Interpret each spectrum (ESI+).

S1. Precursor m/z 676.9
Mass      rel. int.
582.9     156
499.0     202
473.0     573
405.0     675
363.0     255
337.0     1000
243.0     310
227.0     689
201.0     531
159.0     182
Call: Reads as inorganic or metal-containing ion. A better scan would help confirm this. Confidence 0.72. Eluted at 786 s.

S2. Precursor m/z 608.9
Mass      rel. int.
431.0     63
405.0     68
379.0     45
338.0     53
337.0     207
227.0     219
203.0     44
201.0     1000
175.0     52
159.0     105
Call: Reads as inorganic or metal-containing ion. A better scan would help confirm this. Confidence 0.78. Eluted at 789 s.

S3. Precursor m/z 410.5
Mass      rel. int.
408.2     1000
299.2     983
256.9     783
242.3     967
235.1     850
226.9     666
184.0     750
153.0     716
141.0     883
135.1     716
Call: Ion formula probably C28H60N+. A better scan would help confirm this. Eluted at 528 s.

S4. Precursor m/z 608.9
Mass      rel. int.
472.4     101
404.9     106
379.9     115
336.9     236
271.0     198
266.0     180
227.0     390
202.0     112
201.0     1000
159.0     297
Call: Reads as inorganic or metal-containing ion. A better scan would help confirm this. Confidence 0.78. Eluted at 779 s.

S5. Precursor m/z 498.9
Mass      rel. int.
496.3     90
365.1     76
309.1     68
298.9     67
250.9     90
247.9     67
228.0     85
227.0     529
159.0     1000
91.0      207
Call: Reads as inorganic or metal-containing ion. A better scan would help confirm this. Confidence 0.59. Eluted at 619 s.

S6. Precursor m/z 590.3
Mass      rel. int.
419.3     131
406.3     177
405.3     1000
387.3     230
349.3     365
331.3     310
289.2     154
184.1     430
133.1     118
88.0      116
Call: Likely the lipid PS 22:3 (C28H48NO10P, [M+H]+). A better scan would help confirm this. Confidence 0.71. Eluted at 329 s.

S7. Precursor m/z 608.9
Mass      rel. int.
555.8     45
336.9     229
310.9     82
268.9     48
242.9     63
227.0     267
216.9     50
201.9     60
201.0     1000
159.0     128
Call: Reads as inorganic or metal-containing ion. A better scan would help confirm this. Confidence 0.78. Eluted at 790 s.

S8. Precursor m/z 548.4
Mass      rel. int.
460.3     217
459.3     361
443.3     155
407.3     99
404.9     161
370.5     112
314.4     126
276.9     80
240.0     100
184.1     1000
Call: Ion formula probably C28H55NO7P+. A better scan would help confirm this. Confidence 0.60. Eluted at 388 s.

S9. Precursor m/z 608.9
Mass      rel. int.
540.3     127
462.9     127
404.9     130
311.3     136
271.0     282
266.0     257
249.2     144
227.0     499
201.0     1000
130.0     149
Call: Reads as inorganic or metal-containing ion. A better scan would help confirm this. Confidence 0.78. Eluted at 778 s.

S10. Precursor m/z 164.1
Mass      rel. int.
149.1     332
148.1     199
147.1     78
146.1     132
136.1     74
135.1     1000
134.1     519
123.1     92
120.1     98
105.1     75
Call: Likely formula C11H17N ([M+H]+, ion C11H18N+). A better scan would help confirm this. Confidence 0.80. Eluted at 741 s.

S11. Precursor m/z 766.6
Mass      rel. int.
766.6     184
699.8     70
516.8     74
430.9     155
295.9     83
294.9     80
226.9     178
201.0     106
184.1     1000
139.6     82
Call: Ion formula probably C44H81NO7P+. A better scan would help confirm this. Confidence 0.69. Eluted at 566 s.

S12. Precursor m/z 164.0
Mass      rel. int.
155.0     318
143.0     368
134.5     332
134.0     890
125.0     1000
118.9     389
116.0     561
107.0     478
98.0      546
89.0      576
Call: Reads as inorganic or metal-containing ion. A better scan would help confirm this. Confidence 0.52. Eluted at 200 s.

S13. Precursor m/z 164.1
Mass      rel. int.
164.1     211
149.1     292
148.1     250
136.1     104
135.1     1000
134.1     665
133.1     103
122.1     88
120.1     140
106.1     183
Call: Ion formula probably C11H18N+. A better scan would help confirm this. Confidence 0.72. Eluted at 643 s.

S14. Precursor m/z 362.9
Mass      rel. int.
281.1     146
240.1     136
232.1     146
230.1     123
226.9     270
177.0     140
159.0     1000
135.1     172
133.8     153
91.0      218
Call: Reads as inorganic or metal-containing ion. A better scan would help confirm this. Confidence 0.55. Eluted at 660 s.

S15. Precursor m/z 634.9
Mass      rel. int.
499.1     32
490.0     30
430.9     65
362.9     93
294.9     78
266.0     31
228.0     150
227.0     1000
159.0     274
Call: Reads as inorganic or metal-containing ion. A better scan would help confirm this. Confidence 0.76. Eluted at 757 s.

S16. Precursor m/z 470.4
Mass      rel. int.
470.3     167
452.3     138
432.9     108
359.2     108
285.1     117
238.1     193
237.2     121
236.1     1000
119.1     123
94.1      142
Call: Ion formula probably C26H48NO6+. A better scan would help confirm this. Eluted at 349 s.

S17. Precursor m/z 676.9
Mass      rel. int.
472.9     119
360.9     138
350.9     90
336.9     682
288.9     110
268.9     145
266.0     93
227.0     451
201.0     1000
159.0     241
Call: Reads as inorganic or metal-containing ion. A better scan would help confirm this. Confidence 0.74. Eluted at 792 s.

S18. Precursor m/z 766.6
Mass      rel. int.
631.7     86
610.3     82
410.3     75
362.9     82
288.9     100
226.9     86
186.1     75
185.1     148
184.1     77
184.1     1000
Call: The ion is C44H81NO7P+. A better scan would help confirm this. Confidence 0.90. Eluted at 530 s.

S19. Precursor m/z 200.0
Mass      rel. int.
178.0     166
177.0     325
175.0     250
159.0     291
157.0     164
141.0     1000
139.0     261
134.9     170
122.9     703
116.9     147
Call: Reads as inorganic or metal-containing ion. A better scan would help confirm this. Confidence 0.74. Eluted at 169 s.

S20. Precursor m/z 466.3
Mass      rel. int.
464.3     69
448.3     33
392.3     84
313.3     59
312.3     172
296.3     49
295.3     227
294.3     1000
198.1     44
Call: Ion formula probably C23H49NO6P+. A better scan would help confirm this. Confidence 0.58. Eluted at 417 s.

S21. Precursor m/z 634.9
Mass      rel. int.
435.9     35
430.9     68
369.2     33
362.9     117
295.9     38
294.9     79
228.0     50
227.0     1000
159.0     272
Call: Reads as inorganic or metal-containing ion. A better scan would help confirm this. Confidence 0.73. Eluted at 721 s.

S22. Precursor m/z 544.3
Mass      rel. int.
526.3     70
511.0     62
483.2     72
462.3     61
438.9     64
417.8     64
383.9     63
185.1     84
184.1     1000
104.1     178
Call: Likely formula C28H50NO7P ([M+H]+, ion C28H51NO7P+). A better scan would help confirm this. Confidence 0.74. Eluted at 364 s.

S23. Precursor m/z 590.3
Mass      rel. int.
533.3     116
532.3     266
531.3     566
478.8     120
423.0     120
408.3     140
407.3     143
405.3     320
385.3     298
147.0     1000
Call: A weak lead: LPC 22:6, C30H50NO7P, [M+Na]+. A better scan would help confirm this. Confidence 0.51. Eluted at 361 s.

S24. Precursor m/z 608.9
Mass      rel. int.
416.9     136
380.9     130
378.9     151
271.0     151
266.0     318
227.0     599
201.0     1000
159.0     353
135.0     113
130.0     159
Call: Reads as inorganic or metal-containing ion. A better scan would help confirm this. Confidence 0.67. Eluted at 776 s.

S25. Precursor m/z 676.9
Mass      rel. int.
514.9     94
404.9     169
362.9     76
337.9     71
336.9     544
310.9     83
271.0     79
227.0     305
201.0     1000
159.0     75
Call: Reads as inorganic or metal-containing ion. A better scan would help confirm this. Confidence 0.75. Eluted at 791 s.

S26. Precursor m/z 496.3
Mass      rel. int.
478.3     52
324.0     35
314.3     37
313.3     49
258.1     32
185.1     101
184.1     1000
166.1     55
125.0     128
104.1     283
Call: The ion is C24H51NO7P+. A better scan would help confirm this. Confidence 0.92. Eluted at 373 s.

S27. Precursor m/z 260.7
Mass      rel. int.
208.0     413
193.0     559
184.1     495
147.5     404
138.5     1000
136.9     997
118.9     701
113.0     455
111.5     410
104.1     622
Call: Reads as inorganic or metal-containing ion. A better scan would help confirm this. Confidence 0.63. Eluted at 380 s.

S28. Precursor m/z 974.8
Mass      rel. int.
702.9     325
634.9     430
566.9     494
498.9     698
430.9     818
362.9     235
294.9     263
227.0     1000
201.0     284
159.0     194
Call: Ion formula probably C63H108NO6+. A better scan would help confirm this. Eluted at 705 s.

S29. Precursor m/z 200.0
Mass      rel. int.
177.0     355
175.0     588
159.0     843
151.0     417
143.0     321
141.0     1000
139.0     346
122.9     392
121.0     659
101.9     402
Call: Reads as inorganic or metal-containing ion. A better scan would help confirm this. Confidence 0.56. Eluted at 237 s.

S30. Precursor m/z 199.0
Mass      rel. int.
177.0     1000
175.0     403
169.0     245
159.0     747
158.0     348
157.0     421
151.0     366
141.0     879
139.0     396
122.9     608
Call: Reads as inorganic or metal-containing ion. A better scan would help confirm this. Confidence 0.66. Eluted at 349 s.

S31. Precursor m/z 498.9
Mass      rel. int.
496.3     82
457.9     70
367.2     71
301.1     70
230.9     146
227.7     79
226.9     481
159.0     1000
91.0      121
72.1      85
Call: Reads as inorganic or metal-containing ion. A better scan would help confirm this. Confidence 0.67. Eluted at 618 s.

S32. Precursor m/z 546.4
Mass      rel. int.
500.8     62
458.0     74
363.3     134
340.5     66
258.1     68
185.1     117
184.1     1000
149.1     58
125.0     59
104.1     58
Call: Ion formula probably C28H53NO7P+. A better scan would help confirm this. Confidence 0.89. Eluted at 371 s.

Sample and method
Sample origin: Acropora yongei
Mass spectrometer: maXis
This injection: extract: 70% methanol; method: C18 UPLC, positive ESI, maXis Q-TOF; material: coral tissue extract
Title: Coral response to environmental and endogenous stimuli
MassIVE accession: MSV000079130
